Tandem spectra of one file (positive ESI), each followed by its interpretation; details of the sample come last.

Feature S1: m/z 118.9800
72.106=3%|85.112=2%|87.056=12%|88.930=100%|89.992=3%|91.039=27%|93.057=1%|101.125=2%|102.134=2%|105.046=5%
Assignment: Reads as inorganic or metal-containing ion. A better scan would help confirm this. tR 10.3 min.

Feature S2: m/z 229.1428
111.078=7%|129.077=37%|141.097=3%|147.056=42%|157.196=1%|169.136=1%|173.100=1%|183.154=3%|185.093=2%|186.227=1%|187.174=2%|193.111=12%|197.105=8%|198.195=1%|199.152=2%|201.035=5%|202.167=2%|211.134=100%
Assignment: Best ion formula, uncertain: C12H21O4+. A better scan would help confirm this. tR 10.3 min.
Fragment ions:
211.134: C12H19O3+ (H2O lost)

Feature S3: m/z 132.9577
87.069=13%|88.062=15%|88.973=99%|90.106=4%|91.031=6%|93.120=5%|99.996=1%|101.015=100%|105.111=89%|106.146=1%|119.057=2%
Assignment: Reads as inorganic or metal-containing ion. A better scan would help confirm this. tR 10.3 min.

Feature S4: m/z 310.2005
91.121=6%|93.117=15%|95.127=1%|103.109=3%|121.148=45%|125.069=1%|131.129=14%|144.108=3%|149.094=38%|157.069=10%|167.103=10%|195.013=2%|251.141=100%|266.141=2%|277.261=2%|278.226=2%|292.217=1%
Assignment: Best ion formula, uncertain: C15H29NNaO4+. This ion alone may not settle the call. Much of the strong signal is not assigned to this ion. tR 10.3 min.

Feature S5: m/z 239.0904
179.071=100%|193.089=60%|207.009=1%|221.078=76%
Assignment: Likely formula C12H14O5 ([M+H]+, ion C12H15O5+). tR 10.3 min.

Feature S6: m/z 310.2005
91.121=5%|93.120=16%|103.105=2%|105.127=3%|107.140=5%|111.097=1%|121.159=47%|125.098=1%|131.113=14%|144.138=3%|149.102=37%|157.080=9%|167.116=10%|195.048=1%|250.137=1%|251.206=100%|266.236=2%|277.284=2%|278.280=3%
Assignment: Best ion formula, uncertain: C15H29NNaO4+. This ion alone may not settle the call. Much of the strong signal is not assigned to this ion. tR 10.3 min.

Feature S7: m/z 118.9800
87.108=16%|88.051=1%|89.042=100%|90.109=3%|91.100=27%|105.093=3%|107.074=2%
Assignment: Reads as inorganic or metal-containing ion. A better scan would help confirm this. tR 10.3 min.

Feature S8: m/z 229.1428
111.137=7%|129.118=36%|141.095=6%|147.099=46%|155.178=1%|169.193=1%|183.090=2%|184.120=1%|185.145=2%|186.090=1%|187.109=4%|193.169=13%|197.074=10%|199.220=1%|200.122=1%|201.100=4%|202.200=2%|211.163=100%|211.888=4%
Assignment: Composition C12H21O4+; not identified further. A better scan would help confirm this. Much of the strong signal is not assigned to this ion. tR 10.3 min.

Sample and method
Sample origin: Homo sapiens
MS platform: LTQ Orbitrap Velos (Thermo Scientific)
Material: maternal plasma
Dataset: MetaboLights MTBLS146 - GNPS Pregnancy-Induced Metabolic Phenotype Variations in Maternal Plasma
